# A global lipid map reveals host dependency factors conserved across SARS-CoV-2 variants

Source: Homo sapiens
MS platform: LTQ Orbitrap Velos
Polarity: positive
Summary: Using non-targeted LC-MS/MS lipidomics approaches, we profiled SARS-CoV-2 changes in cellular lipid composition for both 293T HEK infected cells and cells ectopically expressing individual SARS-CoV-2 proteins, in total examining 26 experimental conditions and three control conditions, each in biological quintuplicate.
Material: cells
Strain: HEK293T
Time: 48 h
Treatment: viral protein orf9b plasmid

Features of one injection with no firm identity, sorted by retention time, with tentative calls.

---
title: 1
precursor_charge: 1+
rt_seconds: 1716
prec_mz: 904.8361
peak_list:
- [577.577, 53]
- [603.598, 33]
- [605.588, 100, "C40H77O3+"]
- [631.598, 38]
- [887.817, 26]
Tentative composition C57H110NO6+.

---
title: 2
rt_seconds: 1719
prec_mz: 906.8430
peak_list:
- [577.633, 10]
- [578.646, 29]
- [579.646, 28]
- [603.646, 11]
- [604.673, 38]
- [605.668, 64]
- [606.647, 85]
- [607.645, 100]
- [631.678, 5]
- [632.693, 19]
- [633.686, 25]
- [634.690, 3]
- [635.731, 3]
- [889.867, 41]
Tentative composition C57H110NO6+. The selected precursor is its M+2 isotope peak.

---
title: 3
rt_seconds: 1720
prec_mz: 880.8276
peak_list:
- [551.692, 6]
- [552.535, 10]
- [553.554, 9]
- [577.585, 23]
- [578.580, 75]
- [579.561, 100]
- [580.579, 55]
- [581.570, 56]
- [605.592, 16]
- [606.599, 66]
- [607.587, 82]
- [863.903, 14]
Tentative composition C55H108NO6+. The selected precursor is its M+2 isotope peak.

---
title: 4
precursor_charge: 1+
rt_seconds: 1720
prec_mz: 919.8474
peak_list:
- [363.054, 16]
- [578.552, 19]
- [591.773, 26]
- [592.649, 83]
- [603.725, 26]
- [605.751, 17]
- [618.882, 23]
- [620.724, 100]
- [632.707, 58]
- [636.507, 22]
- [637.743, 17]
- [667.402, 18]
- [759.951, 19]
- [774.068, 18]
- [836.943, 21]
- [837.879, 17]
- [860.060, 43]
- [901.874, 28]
Tentative composition C57H111N2O6+. Another ion of the same compound would help confirm this.

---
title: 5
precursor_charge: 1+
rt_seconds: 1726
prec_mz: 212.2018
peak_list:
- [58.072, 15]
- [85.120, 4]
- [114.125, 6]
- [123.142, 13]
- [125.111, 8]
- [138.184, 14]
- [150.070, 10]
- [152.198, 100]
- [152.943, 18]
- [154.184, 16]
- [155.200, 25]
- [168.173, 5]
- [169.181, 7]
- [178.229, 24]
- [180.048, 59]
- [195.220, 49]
Tentative composition C13H26NO+. A better scan would help confirm this. Much of the strong signal is not assigned to this ion.

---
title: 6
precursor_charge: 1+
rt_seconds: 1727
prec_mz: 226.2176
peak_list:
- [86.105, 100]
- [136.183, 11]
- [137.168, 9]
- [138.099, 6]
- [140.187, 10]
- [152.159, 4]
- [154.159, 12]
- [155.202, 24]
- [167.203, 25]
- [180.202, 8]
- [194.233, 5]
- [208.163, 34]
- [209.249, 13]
Tentative composition C14H28NO+. A better scan would help confirm this. Much of the strong signal is not assigned to this ion.

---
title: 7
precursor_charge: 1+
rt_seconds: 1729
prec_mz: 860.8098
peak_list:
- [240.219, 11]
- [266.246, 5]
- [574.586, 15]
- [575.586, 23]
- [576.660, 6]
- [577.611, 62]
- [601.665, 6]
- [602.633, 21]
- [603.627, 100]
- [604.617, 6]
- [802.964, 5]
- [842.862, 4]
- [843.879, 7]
Tentative composition C55H106NO5+. A better scan would help confirm this.

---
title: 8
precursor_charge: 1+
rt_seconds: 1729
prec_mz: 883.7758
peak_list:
- [571.595, 9]
- [573.590, 5]
- [577.619, 15]
- [579.640, 10]
- [599.600, 100, "C38H79O4+"]
- [600.651, 5]
- [601.622, 63]
- [605.748, 10]
- [627.644, 71, "C42H84NaO+"]
- [629.649, 9]
C55H104NaO6+; most likely C55H104O6 as [M+Na]+. No structure assigned. Class: Glycerolipids. A better scan would help confirm this.

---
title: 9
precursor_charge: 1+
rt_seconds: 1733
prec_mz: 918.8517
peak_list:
- [563.498, 5]
- [577.605, 21]
- [589.621, 7]
- [591.579, 38]
- [603.687, 17]
- [605.624, 64, "C41H81O2+"]
- [617.622, 71]
- [619.627, 100]
- [631.642, 20, "C43H83O2+"]
- [633.647, 18]
- [645.643, 24]
- [647.779, 4]
- [659.656, 4]
- [662.706, 4]
- [901.399, 8]
- [902.035, 33]
Tentative composition C58H112NO6+. Class: Glycerolipids.

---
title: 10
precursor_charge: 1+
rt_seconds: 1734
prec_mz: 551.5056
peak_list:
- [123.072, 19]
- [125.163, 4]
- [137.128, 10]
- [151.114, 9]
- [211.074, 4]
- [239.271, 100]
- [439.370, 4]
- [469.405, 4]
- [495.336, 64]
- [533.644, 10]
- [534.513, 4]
Tentative composition C35H67O4+. A better scan would help confirm this.

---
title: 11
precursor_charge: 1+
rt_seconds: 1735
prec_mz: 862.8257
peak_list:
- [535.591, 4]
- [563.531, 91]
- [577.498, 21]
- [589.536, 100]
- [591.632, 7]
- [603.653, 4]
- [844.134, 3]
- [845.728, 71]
Composition C55H108NO5+; not identified further. A better scan would help confirm this. Much of the strong signal is not assigned to this ion.

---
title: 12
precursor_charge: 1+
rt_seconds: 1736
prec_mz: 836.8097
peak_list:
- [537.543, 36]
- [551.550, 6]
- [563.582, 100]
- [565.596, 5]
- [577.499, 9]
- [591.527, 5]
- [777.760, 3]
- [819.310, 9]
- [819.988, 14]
Tentative composition C53H106NO5+.

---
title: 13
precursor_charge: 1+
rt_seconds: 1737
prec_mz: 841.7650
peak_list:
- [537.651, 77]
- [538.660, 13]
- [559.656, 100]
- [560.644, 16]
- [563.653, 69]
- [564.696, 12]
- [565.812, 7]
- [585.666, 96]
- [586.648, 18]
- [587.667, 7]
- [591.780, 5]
Tentative composition C53H102NaO5+. Another ion of the same compound would help confirm this.

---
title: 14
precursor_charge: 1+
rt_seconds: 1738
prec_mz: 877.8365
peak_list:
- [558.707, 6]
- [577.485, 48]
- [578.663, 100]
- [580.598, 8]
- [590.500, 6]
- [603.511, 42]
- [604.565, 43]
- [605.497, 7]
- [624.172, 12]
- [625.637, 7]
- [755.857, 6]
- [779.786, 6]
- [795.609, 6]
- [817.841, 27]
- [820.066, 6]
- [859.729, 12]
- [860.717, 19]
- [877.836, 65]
Tentative composition C55H109N2O5+. A better scan would help confirm this.

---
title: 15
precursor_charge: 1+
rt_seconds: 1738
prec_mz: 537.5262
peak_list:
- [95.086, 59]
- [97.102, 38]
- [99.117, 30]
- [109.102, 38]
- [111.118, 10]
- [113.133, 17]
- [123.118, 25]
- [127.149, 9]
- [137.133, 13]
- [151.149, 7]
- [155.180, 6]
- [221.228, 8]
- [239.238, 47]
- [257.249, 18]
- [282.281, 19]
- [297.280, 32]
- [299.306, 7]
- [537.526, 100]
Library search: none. Tentative formulas, best first: C35H69O3+ 0.87. The first would be C35H68O3 as [M+H]+. If C35H69O3+: fragments: 297.280 C19H37O2+, 257.249 C16H33O2+, 239.238 C16H31O+, 221.228 C16H29+, 155.180 C11H23+, 151.149 C11H19+, 137.133 C10H17+, 127.149 C9H19+, 123.118 C9H15+, 113.133 C8H17+, 111.118 C8H15+, 109.102 C8H13+, 99.117 C7H15+, 97.102 C7H13+, 95.086 C7H11+.

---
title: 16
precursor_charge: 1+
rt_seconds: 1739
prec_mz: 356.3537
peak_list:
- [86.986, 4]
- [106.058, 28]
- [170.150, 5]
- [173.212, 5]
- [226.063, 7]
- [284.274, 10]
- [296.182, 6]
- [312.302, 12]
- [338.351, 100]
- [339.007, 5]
Composition C22H46NO2+; not identified further. Much of the strong signal is not assigned to this ion.

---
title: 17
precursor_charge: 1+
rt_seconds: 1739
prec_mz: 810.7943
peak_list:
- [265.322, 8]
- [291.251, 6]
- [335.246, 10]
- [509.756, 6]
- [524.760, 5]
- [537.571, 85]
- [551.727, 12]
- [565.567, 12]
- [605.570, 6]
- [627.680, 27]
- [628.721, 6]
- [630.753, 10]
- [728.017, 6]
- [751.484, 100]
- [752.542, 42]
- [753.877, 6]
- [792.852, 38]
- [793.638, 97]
Tentative composition C51H104NO5+. Much of the strong signal is not assigned to this ion.

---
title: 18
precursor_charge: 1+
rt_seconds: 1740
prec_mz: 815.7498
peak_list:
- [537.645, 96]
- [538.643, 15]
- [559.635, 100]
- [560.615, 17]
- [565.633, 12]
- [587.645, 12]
Tentative composition C51H100NaO5+. Another ion of the same compound would help confirm this.

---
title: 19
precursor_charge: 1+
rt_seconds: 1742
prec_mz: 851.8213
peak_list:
- [549.875, 11]
- [550.678, 15]
- [551.702, 30]
- [552.598, 66]
- [564.717, 8]
- [565.721, 9]
- [571.624, 10]
- [577.556, 63, "C38H73O3+"]
- [578.612, 100]
- [580.655, 16]
- [595.407, 8]
- [598.506, 8]
- [769.509, 11]
- [783.175, 9]
- [810.431, 9]
- [816.741, 20]
- [833.670, 15]
- [834.740, 15]
Tentative composition C53H107N2O5+. A better scan would help confirm this.

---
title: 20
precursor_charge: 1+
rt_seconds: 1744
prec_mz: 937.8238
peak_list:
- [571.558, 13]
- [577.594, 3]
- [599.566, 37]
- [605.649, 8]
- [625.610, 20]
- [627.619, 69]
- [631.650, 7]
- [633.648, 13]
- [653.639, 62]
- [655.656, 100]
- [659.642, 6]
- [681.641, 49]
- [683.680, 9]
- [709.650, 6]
Tentative composition C61H109O6+. A better scan would help confirm this.

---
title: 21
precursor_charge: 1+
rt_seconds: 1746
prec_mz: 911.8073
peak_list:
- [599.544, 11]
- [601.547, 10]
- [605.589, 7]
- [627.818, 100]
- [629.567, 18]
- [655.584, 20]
Composition C57H108NaO6+; not identified further. A better scan would help confirm this. Much of the strong signal is not assigned to this ion.

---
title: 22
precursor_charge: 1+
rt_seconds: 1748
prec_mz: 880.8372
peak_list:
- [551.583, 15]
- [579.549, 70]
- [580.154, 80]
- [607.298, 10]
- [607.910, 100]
Tentative composition C55H110NO6+. Much of the strong signal is not assigned to this ion.

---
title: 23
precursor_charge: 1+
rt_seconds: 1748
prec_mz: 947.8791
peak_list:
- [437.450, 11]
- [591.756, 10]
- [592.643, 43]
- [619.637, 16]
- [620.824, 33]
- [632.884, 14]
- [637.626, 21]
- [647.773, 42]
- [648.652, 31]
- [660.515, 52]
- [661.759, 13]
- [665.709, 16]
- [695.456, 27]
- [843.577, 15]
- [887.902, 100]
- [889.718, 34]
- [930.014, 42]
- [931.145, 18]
Tentative composition C59H115N2O6+. Another ion of the same compound would help confirm this.

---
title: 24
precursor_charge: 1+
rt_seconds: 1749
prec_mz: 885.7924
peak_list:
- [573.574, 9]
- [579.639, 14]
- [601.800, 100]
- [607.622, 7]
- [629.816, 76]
Composition C55H106NaO6+; not identified further. A better scan would help confirm this. Much of the strong signal is not assigned to this ion.

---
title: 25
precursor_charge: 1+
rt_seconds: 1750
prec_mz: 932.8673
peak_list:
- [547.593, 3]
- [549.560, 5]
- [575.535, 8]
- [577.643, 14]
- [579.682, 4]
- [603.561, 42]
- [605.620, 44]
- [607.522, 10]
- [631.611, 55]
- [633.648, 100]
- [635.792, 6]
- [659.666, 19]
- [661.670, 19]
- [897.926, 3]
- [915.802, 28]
Tentative composition C59H114NO6+.
